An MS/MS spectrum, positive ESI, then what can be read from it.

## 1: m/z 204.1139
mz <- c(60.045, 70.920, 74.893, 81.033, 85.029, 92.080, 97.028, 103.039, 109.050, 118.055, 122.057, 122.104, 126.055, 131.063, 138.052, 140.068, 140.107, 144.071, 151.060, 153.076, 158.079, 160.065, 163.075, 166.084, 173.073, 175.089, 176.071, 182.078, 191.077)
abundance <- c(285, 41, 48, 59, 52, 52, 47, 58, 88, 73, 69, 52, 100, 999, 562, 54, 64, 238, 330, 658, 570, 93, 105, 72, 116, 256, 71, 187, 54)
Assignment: Precursor loses CH5N to 173.073. Low-mass fragments fit 140.107 C8H14NO+, 81.033 C5H5O+, 60.045 C2H6NO+. Retention 548 s.

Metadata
Species: Homo sapiens
Preparation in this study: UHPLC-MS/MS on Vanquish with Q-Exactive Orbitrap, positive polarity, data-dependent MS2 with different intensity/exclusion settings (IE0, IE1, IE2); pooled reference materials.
This injection: treatment: nonsmokers; material: urine; method: LC-MS/MS positive, data-dependent MS2 setting IE2
Dataset: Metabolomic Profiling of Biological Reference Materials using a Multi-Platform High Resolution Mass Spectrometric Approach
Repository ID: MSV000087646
